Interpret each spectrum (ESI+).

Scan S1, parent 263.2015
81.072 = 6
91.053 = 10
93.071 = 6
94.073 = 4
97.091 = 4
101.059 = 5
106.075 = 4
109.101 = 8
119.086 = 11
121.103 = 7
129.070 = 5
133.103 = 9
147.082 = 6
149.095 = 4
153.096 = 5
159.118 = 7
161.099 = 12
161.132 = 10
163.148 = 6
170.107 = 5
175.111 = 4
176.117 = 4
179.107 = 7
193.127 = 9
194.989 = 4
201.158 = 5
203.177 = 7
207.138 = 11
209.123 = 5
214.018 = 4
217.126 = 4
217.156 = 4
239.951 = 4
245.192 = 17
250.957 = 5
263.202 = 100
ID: The ion is C17H27O2+. Observed at 6.5 min.

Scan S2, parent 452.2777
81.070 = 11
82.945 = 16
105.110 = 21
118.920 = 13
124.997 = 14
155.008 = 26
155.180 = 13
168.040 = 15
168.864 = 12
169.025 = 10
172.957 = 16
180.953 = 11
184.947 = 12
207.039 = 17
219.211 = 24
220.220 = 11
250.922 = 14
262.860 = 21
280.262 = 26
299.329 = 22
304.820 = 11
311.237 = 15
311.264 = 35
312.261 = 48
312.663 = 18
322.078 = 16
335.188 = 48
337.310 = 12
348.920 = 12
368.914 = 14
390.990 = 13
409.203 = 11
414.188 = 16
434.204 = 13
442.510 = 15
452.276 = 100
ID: Tentative composition C21H43NO7P+. Observed at 6.6 min.

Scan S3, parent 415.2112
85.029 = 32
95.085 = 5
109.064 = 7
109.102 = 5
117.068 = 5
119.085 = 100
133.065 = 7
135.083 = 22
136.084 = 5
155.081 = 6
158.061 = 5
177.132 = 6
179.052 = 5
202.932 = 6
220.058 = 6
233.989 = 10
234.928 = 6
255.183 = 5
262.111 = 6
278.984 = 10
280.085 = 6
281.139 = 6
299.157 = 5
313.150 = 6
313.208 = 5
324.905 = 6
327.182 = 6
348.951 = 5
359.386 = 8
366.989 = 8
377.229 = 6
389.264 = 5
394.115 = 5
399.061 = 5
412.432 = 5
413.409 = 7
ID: Tentative composition C24H31O6+. Observed at 6.7 min.
Fragment ions: m/z 85.029 C4H5O2+; m/z 95.085 C7H11+; m/z 109.064 C7H9O+; m/z 109.102 C8H13+; m/z 119.085 C9H11+; m/z 133.065 C9H9O+; m/z 281.139 C15H21O5+ loss of C9H10O
Chance of each structure: Dimethyldibenzylidene sorbitol, Cc1ccc(C2OC3COC(c4ccc(C)c(C)c4)OC3C(C(O)CO)O2)cc1C as [M+H]+ 0.14; CCc1ccc(C2OC3COC(c4ccc(CC)cc4)OC3C(C(O)CO)O2)cc1 as [M+H]+ 0.06; Schizandrin, COc1cc2c(c(OC)c1OC)-c1c(cc(OC)c(OC)c1OC)CC(C)(O)C(C)C2 as [M+H-H2O]+ 0.05; not listed 0.75

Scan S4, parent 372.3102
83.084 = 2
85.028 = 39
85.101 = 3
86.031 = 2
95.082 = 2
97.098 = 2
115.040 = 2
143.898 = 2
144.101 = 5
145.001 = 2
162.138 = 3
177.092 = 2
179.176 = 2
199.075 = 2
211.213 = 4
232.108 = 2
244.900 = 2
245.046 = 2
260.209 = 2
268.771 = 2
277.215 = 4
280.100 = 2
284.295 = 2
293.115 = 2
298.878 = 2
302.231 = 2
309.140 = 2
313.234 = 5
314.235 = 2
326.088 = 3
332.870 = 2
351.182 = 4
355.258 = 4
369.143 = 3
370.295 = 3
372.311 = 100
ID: Tentative composition C21H42NO4+. Observed at 6.7 min.
Fragment ions: m/z 85.028 C4H5O2+; m/z 85.101 C6H13+; m/z 115.040 C5H7O3+; m/z 177.092 C11H13O2+ loss of C10H29NO2; m/z 284.295 C18H38NO+ loss of C3H4O3; m/z 372.311 C21H42NO4+ (precursor)

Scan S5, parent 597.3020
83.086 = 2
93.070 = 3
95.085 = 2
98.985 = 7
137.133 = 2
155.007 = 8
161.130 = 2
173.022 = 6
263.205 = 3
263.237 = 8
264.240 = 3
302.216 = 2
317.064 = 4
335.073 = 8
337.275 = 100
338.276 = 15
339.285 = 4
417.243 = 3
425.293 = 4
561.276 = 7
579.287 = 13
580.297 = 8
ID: Tentatively the lipid LPI 18:2 (C27H49O12P, [M+H]+). Observed at 6.7 min.
Fragment ions: m/z 98.985 H4O4P+; m/z 173.022 C3H10O6P+; m/z 263.237 C18H31O+; m/z 335.073 C9H20O11P+; m/z 337.275 C21H37O3+

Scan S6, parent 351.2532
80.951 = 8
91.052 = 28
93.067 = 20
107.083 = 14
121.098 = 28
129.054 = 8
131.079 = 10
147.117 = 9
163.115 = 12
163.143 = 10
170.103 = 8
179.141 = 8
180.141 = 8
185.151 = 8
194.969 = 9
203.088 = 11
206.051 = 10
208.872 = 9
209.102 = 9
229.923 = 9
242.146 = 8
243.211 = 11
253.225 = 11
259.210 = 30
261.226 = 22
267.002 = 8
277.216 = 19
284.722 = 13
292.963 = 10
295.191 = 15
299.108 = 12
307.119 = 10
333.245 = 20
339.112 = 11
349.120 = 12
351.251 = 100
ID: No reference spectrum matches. No formula scored well. Precursor loses C4H8 to 295.191. By mass alone: 147.117 C11H15+. Observed at 6.7 min.

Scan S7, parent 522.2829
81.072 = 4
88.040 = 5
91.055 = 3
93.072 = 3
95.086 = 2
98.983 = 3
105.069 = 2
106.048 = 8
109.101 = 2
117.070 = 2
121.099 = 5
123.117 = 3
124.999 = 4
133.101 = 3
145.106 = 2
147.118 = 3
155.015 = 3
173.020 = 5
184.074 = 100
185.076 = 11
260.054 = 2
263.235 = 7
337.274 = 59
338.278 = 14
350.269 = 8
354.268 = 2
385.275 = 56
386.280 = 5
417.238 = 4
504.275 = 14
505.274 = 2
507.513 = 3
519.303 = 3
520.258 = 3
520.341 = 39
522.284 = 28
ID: Tentatively the lipid LPS 18:2 (C24H44NO9P, [M+H]+). Observed at 6.8 min.
Fragment ions: m/z 88.040 C3H6NO2+; m/z 124.999 C2H6O4P+; m/z 184.074 C5H15NO4P+; m/z 337.274 C21H37O3+ loss of C3H8NO6P; m/z 350.269 C21H36NO3+ loss of C3H9O6P; m/z 522.284 C24H45NO9P+ (precursor)

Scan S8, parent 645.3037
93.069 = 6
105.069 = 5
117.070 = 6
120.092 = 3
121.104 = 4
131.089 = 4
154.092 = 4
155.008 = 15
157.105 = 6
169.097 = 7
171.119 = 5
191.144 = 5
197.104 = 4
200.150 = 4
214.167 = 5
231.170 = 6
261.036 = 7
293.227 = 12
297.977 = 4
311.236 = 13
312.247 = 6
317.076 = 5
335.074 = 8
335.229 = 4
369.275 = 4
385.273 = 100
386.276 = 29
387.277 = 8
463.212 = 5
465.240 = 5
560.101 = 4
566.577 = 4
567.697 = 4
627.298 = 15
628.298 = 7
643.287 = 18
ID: Tentatively the lipid LPI 22:6 (C31H49O12P, [M+H]+). Observed at 6.8 min.
Fragment ions: m/z 93.069 C7H9+; m/z 105.069 C8H9+; m/z 117.070 C9H9+; m/z 191.144 C13H19O+; m/z 293.227 C22H29+; m/z 311.236 C15H36O4P+; m/z 335.074 C9H20O11P+; m/z 463.212 C28H31O6+ loss of C3H19O6P; m/z 465.240 C25H38O6P+ loss of C6H12O6

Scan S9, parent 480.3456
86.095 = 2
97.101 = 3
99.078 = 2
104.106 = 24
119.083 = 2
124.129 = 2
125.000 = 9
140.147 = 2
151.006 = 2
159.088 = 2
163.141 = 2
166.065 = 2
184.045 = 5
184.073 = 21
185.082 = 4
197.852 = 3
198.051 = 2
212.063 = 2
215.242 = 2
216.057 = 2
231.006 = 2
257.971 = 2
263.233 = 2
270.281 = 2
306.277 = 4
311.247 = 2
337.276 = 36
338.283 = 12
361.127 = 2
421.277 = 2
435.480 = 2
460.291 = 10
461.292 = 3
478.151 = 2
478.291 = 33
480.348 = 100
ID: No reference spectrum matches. No formula scored well. By mass alone: 104.106 C5H14NO+, 97.101 C7H13+. Possible markers: 104.106 (choline). Observed at 6.8 min.

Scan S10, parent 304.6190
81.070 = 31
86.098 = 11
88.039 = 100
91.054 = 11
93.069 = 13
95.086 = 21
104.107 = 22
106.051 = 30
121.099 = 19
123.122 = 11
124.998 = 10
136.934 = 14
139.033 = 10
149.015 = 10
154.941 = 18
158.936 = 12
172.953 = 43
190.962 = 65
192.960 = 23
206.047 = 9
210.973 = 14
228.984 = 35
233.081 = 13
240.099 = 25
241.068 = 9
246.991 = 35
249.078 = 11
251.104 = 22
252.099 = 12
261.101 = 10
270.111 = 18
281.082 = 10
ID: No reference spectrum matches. No formula scored well. By mass alone: 104.107 C5H14NO+, 95.086 C7H11+, 91.054 C7H7+, 88.039 C3H6NO2+, 81.070 C6H9+. Possible markers: 104.107 (choline). Observed at 6.8 min.

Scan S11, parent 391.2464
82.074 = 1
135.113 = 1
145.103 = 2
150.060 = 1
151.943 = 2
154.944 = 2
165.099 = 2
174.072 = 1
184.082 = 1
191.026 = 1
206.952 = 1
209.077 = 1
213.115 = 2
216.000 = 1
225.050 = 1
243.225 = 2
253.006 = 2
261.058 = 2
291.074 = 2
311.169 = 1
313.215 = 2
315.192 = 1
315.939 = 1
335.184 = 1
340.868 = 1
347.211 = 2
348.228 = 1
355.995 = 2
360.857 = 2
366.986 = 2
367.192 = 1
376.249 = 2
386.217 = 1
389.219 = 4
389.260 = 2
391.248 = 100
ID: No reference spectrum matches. No formula scored well. Precursor loses C4H8 to 335.184. By mass alone: 135.113 C5H15N2O2+. Observed at 6.8 min.

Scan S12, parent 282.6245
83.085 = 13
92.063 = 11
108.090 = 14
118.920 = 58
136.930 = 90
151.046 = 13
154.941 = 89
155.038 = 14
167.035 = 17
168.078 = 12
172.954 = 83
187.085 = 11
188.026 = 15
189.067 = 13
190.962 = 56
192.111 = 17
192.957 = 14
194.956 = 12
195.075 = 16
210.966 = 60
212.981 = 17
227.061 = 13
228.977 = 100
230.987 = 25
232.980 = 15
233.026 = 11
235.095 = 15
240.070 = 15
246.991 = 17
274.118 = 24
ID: Likely inorganic or metal-containing ion. Observed at 6.9 min.

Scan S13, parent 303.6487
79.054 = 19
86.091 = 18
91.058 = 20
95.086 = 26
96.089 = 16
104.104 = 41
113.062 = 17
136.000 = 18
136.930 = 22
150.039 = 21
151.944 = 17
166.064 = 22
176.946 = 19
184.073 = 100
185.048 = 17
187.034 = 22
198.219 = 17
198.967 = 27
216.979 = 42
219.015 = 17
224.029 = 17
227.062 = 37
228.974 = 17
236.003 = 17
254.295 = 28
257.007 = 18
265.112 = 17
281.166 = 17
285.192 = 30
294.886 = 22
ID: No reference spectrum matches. No formula scored well. By mass alone: 95.086 C7H11+, 79.054 C6H7+. Observed at 7.0 min.

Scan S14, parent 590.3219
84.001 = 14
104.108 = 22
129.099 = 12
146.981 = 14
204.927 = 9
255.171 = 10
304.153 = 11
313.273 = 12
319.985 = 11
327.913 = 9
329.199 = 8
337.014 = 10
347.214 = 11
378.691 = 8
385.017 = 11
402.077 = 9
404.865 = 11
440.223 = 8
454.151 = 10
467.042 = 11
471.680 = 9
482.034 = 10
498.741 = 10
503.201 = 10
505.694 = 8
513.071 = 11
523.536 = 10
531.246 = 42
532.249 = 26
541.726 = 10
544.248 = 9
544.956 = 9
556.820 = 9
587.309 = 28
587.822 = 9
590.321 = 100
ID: The ion is C30H50NNaO7P+. A better scan would help confirm this. Observed at 7.0 min.

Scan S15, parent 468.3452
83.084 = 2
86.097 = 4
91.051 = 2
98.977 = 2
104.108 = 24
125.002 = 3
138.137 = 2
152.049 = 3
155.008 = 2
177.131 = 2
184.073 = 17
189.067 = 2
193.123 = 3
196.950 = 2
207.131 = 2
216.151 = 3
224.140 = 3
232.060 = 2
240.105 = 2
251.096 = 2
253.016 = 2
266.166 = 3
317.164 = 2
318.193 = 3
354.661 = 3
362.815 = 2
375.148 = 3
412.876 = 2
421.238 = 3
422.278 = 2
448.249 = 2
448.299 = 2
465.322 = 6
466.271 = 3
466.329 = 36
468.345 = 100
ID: Tentative composition C23H51NO6P+. Observed at 7.0 min.
Fragment ions: m/z 86.097 C5H12N+; m/z 104.108 C5H14NO+; m/z 184.073 C5H15NO4P+; m/z 189.067 C8H14O3P+; m/z 193.123 C12H17O2+; m/z 468.345 C23H51NO6P+ (precursor)

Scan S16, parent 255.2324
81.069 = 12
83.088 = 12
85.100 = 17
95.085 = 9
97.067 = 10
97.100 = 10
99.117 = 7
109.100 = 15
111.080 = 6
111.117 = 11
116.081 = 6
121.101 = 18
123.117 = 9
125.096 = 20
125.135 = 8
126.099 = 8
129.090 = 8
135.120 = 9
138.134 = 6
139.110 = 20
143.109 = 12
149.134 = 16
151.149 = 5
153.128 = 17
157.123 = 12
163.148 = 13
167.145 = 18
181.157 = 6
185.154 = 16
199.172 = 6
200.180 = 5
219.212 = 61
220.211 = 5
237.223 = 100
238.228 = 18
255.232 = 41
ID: The ion is C16H31O2+. Observed at 7.1 min.

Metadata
Organism: Mus musculus
Acquired on: Bruker impact HD (Q-TOF)
Time: embryonic day 17.5
Material: maternal small intestine
Title: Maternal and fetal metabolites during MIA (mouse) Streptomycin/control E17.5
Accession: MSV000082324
